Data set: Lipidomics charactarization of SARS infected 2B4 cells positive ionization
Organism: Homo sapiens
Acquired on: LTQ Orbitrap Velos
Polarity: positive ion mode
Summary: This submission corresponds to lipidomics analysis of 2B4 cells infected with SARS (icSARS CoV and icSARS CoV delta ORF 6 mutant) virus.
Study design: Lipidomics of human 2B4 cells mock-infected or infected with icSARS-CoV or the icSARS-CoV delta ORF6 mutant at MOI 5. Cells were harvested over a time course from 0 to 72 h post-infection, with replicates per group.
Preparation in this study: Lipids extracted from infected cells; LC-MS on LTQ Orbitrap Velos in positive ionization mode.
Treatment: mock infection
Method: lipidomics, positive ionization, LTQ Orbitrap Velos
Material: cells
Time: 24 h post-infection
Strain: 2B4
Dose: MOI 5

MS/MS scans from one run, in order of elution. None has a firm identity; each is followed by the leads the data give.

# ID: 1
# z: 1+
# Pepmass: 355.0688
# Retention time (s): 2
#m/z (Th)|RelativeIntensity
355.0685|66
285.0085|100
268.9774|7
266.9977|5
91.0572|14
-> Reads as siloxane background ion. Estimated probability 0.95.

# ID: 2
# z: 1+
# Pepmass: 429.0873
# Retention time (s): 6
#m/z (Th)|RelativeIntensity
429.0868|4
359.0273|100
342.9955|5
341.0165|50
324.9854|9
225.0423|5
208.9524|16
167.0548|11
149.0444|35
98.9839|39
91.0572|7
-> Reads as siloxane background ion. Estimated probability 0.95.

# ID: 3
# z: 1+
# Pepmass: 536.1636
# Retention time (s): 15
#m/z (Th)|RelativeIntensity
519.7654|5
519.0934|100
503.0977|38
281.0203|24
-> Reads as siloxane background ion. A better scan would help confirm this. Estimated probability 0.93.

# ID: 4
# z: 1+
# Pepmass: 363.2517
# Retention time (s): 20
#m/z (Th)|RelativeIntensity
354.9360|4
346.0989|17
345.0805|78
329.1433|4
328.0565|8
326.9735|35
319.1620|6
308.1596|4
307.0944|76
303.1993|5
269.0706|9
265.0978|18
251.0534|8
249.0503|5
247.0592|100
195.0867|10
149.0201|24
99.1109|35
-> Ion formula probably C22H35O4+. A better scan would help confirm this. Some main peaks are unassigned, so the spectrum may be mixed.

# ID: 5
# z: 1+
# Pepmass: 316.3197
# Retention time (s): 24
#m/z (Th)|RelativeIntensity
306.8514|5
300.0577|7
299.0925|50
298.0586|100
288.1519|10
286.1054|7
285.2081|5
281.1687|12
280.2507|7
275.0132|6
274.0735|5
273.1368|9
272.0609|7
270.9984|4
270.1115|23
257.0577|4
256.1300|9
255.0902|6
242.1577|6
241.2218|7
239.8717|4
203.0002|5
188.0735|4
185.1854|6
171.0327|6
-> Ion formula probably C19H42NO2+. Some main peaks are unassigned, so the spectrum may be mixed.

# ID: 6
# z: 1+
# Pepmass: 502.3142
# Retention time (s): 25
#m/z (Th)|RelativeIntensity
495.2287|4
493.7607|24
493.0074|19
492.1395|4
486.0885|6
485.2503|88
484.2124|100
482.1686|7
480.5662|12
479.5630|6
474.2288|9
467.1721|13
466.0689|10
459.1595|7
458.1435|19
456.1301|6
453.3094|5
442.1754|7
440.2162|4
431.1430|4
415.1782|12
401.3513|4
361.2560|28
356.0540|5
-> Ion formula probably C29H44NO6+. A better scan would help confirm this. Some main peaks are unassigned, so the spectrum may be mixed.

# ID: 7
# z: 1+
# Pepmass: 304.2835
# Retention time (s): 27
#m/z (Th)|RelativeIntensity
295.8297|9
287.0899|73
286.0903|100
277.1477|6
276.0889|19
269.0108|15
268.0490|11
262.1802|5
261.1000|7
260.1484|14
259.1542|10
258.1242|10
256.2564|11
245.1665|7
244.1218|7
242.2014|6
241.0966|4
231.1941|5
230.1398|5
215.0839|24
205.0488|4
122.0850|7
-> Ion formula probably C17H38NO3+. A better scan would help confirm this. Some main peaks are unassigned, so the spectrum may be mixed.

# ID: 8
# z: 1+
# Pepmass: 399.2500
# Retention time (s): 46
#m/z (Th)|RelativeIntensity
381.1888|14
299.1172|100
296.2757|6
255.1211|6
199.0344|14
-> Ion formula probably C18H40O7P+. A better scan would help confirm this. Some main peaks are unassigned, so the spectrum may be mixed.

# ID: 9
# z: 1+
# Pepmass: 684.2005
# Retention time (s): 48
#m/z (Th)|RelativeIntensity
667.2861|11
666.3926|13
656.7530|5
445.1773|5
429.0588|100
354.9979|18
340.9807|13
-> Reads as siloxane background ion. A better scan would help confirm this. Estimated probability 0.93.

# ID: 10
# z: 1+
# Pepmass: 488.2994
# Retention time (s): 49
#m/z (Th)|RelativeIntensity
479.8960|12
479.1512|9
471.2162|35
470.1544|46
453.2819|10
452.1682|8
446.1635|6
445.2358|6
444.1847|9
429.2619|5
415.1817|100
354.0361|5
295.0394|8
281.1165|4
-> Ion formula probably C28H42NO6+. A better scan would help confirm this. Some main peaks are unassigned, so the spectrum may be mixed.

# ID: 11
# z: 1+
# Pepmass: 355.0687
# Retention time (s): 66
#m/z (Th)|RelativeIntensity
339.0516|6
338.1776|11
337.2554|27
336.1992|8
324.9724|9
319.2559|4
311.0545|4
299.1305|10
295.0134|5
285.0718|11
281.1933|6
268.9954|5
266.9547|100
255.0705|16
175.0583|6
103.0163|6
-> Reads as siloxane background ion. A better scan would help confirm this. Estimated probability 0.93.

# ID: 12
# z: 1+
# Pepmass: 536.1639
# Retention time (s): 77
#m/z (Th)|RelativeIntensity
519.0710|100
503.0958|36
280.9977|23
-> Reads as siloxane background ion. A better scan would help confirm this. Estimated probability 0.93.

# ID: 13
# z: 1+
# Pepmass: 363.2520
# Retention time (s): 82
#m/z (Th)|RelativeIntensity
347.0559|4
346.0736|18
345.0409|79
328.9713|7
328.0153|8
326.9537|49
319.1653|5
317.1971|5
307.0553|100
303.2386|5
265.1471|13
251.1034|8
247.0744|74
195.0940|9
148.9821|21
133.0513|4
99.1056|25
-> Ion formula probably C22H35O4+. A better scan would help confirm this. Some main peaks are unassigned, so the spectrum may be mixed.

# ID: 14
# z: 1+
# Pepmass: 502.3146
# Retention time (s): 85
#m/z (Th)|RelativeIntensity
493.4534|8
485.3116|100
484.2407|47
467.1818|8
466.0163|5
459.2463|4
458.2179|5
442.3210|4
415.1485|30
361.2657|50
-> Ion formula probably C29H44NO6+. A better scan would help confirm this. Some main peaks are unassigned, so the spectrum may be mixed.

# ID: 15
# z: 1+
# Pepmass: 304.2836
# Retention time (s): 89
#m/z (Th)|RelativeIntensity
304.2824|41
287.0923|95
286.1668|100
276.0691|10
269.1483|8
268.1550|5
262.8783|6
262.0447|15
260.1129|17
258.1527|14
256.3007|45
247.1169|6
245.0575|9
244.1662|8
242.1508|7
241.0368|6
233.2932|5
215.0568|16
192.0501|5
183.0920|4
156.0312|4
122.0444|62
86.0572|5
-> Ion formula C17H38NO3+; adduct and structure open. A better scan would help confirm this. Some main peaks are unassigned, so the spectrum may be mixed.

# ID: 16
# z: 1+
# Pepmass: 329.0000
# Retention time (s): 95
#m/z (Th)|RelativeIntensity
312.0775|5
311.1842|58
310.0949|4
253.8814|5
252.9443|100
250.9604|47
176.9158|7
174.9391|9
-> Reads as inorganic or metal-containing ion. A better scan would help confirm this. Estimated probability 0.78.

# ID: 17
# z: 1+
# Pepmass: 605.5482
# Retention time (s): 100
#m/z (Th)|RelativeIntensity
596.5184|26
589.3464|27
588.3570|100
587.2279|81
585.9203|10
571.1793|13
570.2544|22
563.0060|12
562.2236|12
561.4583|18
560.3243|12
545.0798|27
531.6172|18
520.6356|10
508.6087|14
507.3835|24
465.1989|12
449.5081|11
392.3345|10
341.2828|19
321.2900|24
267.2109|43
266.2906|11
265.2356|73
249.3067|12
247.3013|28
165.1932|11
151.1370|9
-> Ion formula C39H73O4+; adduct and structure open. A better scan would help confirm this. Some main peaks are unassigned, so the spectrum may be mixed.

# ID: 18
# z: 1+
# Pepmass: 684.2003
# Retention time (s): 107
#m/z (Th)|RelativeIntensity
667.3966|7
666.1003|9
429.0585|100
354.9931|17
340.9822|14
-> Reads as siloxane background ion. A better scan would help confirm this. Estimated probability 0.93.

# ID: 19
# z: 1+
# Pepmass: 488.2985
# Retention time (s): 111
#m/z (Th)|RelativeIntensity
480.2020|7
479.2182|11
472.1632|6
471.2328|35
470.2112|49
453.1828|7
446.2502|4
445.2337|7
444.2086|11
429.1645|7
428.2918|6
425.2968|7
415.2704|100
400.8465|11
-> Ion formula probably C28H42NO6+. Some main peaks are unassigned, so the spectrum may be mixed.
